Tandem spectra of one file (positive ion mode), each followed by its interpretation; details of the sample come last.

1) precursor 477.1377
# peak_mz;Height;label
459.1237;15;C23H23O10+ loss of H2O
442.1186;23;
441.1156;76;C23H21O9+ loss of 2 H2O
423.1017;71;C23H19O8+ loss of 3 H2O
411.1152;32;
405.0937;43;C23H17O7+ loss of H8O4
382.0994;26;
381.0934;70;C21H17O7+ loss of C2H8O4
358.1136;17;
357.0959;67;C19H17O7+
342.0816;25;
329.0789;12;C21H13O4+
328.0939;17;
327.0891;100;C11H19O11+
314.0782;17;
313.0528;18;C13H13O9+
312.0739;31;
310.0836;17;
298.0530;15;
285.1345;13;
284.1503;17;
282.0542;28;
ID: [M+H]+ of C23H24O11; probably COc1cc(-c2cc(=O)c3c(O)c(C4OC(CO)C(O)C(O)C4O)c(OC)cc3o2)ccc1O or a near isomer. Elutes at 8.7 min.

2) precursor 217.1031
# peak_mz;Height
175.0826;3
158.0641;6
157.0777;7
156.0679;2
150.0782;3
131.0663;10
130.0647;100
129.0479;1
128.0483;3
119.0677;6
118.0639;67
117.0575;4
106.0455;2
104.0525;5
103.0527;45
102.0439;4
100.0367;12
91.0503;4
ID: Candidate ion formulas, none certain: C9H17N2O2S+, score 0.20. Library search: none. Elutes at 8.8 min.

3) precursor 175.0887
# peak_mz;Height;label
158.0602;4;C10H8NO+ loss of NH3
133.9277;2;
133.0467;8;
131.9728;4;
131.0587;17;C8H7N2+ loss of C2H4O
130.0678;83;
129.0488;8;
125.0376;4;
119.0765;8;
118.0663;69;C8H8N+ loss of C2H3NO
117.0556;4;
115.0471;34;
114.9304;2;
114.0324;11;
104.0552;21;
103.0535;100;C8H7+ loss of C2H4N2O
102.9406;2;
102.0459;23;
98.0623;7;
98.0130;5;
91.0497;8;
89.0327;5;
ID: Ion C10H11N2O+, likely [M+H]+ of C10H10N2O; structure open. Elutes at 8.8 min.
Ranked candidates for C10H10N2O [M+H]+: indole-3-acetamide, NC(=O)Cc1c[nH]c2ccccc12: 0.16; (NE)-N-[2-(1H-indol-3-yl)ethylidene]hydroxylamine, ON=CCc1c[nH]c2ccccc12: 0.05; something else: 0.79

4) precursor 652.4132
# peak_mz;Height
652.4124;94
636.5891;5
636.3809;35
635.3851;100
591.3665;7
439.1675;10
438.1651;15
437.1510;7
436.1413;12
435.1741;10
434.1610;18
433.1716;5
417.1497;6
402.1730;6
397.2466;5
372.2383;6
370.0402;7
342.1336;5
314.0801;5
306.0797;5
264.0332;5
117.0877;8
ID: Precursor loses NH3 to 635.3851. Candidate ion formulas, none certain: C34H58N3O9+, score 0.16. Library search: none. Elutes at 8.8 min.

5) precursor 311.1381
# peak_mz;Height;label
311.1368;43;precursor
309.1011;6;
295.0785;5;
294.1240;7;
293.1661;6;
286.0779;5;
284.1459;12;
283.1424;47;C17H19N2O2+ loss of CO
269.1070;5;
267.0797;9;
265.0620;5;
199.0847;5;C12H11N2O+
146.0551;6;
136.0793;12;
120.0773;46;
114.0420;12;
113.0325;17;C4H5N2O2+
107.0476;100;C7H7O+
105.0535;5;
104.0521;8;
103.0512;40;C3H7N2O2+
91.0474;29;
ID: Ion C18H19N2O3+, likely [M+H]+ of C18H18N2O3; structure open. Elutes at 8.9 min.
Ranked candidates for C18H18N2O3 [M+H]+: cyclo(L-Tyr-Phe), O=C1NC(Cc2ccc(O)cc2)C(=O)NC1Cc1ccccc1: 0.10; something else: 0.90

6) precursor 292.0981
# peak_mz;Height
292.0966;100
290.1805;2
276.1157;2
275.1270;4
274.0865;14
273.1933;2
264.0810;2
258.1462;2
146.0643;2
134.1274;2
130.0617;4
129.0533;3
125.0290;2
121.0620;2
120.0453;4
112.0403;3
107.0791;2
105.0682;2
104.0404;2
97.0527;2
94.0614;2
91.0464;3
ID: Precursor loses H2O to 274.0865. Fragments with one fitting formula: 134.1274 C5H16N3O+, 112.0403 C5H6NO2+, 107.0791 C3H11N2O2+. No formula scored well. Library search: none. Elutes at 8.9 min.

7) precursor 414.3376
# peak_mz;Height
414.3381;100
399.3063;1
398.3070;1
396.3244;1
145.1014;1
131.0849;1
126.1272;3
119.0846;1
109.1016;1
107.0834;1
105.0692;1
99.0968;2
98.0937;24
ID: Ion C27H44NO2+, likely [M+H]+ of C27H43NO2; structure open. Elutes at 9.0 min.

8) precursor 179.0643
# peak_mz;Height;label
164.0429;18;
163.1137;7;
151.1420;8;
147.0586;7;
137.0226;9;
136.0205;52;C7H6NS+ loss of C2H5N
135.0115;15;
134.0040;8;C7H4NS+ loss of C2H7N
121.0635;14;
118.0556;8;
117.0572;8;
114.0945;7;
111.0043;8;
110.0003;7;
109.0059;74;
108.0031;100;
103.0472;13;
97.0662;7;
95.9987;13;
94.9904;20;
93.0478;9;
91.0452;8;
ID: Ion formula probably C9H11N2S+. Elutes at 9.0 min.
Ranked candidates for C9H10N2S [M+H]+: etisazole, CCNc1nsc2ccccc12: 0.25; N,N-dimethyl-1,3-benzothiazol-2-amine, CN(C)c1nc2ccccc2s1: 0.03; something else: 0.72

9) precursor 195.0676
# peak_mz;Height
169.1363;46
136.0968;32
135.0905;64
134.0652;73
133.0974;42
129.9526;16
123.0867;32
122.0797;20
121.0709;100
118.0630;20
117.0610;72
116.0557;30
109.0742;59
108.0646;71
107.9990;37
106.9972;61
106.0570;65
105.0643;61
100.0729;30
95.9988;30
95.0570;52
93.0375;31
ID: Fragments with one fitting formula: 122.0797 C4H12NO3+. No formula scored well. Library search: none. Elutes at 9.0 min.

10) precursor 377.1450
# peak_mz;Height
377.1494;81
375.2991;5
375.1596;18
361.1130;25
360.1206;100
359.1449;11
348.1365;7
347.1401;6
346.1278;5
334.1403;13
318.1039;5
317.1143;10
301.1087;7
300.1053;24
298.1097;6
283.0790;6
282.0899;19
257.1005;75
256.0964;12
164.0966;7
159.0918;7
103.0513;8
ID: Precursor loses HNCO to 334.1403. Candidate ion formulas, none certain: C14H25N4O6S+, score 0.15; C16H26ClN2O6+, score 0.08. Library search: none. Elutes at 9.1 min.

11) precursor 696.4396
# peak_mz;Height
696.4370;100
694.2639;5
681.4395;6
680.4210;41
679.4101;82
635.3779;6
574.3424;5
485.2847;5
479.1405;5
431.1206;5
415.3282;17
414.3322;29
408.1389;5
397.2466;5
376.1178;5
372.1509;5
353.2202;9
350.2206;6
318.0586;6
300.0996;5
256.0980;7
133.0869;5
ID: Precursor loses NH3 to 679.4101. Candidate ion formulas, none certain: C36H62N3O10+, score 0.19; C43H58N3O5+, score 0.12. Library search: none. Elutes at 9.1 min.

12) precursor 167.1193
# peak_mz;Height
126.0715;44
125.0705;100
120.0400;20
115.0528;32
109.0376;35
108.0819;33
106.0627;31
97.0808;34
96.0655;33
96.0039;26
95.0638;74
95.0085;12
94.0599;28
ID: [M+H]+ of C9H14N2O; best candidate, uncertain: 3-Isobutyl-2-methoxypyrazine, COc1nccnc1CC(C)C. Some main peaks are unassigned, so the spectrum may be mixed. Elutes at 9.2 min.

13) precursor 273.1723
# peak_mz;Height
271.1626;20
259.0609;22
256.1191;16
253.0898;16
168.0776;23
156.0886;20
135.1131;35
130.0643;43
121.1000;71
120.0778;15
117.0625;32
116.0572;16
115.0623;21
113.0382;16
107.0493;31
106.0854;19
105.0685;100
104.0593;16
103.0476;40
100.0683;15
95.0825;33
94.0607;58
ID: No formula scored well. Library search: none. Elutes at 9.2 min.

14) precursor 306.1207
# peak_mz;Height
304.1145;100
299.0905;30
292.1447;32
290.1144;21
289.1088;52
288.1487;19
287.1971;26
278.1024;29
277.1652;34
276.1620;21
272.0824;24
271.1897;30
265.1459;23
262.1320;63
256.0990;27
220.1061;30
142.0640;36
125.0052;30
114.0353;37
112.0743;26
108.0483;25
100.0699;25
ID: Composition C16H17N3NaO2+; not identified further. Another ion of the same compound would help confirm this. Elutes at 9.3 min.

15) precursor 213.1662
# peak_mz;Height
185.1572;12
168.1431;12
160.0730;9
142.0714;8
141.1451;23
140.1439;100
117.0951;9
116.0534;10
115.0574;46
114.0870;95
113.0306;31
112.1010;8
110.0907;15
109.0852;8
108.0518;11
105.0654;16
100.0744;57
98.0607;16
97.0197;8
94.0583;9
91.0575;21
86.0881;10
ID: Precursor loses CH3NO to 168.1431. No formula scored well. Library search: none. Elutes at 9.4 min.

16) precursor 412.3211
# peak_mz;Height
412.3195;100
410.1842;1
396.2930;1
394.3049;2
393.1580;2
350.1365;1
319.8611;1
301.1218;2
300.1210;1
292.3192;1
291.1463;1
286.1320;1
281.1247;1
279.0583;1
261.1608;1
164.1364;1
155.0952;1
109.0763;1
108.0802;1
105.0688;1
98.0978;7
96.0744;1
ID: Ion formula probably C27H42NO2+. Elutes at 9.6 min.

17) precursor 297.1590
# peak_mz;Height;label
297.1590;100;precursor
295.1651;1;
282.1387;1;
281.1479;1;
280.1573;2;
279.1461;15;C18H19N2O+ loss of H2O
266.1078;1;
265.0866;1;
262.1296;1;
251.1479;1;
195.1053;1;
182.0896;3;
144.0855;1;
129.0567;1;
123.0323;1;
121.0762;1;C7H9N2+
115.0498;2;C4H7N2O2+
110.0649;1;
109.0196;1;
107.0660;1;
105.0601;2;
94.0209;1;
ID: Ion formula probably C18H21N2O2+. Elutes at 9.6 min.

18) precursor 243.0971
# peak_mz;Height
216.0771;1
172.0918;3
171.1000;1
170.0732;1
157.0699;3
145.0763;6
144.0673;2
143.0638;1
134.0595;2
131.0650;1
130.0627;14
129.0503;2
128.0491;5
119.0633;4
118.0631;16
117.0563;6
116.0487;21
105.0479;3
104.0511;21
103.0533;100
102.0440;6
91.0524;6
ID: Candidate ion formulas, none certain: C10H15N2O5+, score 0.36; C14H15N2S+, score 0.12. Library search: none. Elutes at 9.8 min.

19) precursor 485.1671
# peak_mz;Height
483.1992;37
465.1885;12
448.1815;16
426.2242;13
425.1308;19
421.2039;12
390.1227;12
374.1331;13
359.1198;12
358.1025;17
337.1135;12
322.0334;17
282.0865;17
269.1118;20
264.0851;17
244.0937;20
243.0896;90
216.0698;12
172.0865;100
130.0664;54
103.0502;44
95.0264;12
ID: The ion at 243.0896 would be the monomer if this is a proton-bound dimer. Precursor loses C8H13NO5 to 282.0865. No formula scored well. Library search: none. Elutes at 9.8 min.

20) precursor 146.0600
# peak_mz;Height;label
146.0633;6;
140.9277;1;
125.8755;1;
119.1347;1;
119.0680;8;
118.0646;100;C8H8N+ loss of CO
117.9991;1;
117.0558;24;
116.0507;3;
113.0522;2;
92.0550;11;
91.0490;62;
90.0439;2;
89.0347;19;
ID: Composition C9H8NO+; not identified further. A better scan would help confirm this. Elutes at 9.9 min.

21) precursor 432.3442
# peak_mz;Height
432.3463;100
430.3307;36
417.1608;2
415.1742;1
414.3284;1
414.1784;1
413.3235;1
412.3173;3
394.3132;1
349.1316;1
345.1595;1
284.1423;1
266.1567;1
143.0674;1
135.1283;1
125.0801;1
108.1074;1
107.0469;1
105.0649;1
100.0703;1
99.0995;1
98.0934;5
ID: Candidate ion formulas, none certain: C27H46NO3+, score 0.18. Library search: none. Elutes at 10.3 min.

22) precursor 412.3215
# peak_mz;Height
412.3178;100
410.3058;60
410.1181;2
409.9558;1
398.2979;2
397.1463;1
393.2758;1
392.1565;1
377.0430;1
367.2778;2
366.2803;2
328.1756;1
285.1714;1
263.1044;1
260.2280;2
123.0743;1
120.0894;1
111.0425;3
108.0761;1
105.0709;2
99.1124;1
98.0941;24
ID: Candidate ion formulas, none certain: C27H42NO2+, score 0.64. If C27H42NO2+: assigned ions: 111.0425 C6H7O2+, 98.0941 C6H12N+. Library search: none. Elutes at 10.3 min.

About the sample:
Source: Bacteria (unidentified marine isolate)
Instrument: micrOTOF-Q II
Preparation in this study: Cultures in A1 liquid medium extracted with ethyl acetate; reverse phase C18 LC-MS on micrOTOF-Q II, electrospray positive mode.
This injection: material: bacterial culture extract; insecticidal activity class: C; medium: A1 liquid medium; method: C18 reverse phase, ESI positive, micrOTOF-Q II; extract: ethyl acetate
Data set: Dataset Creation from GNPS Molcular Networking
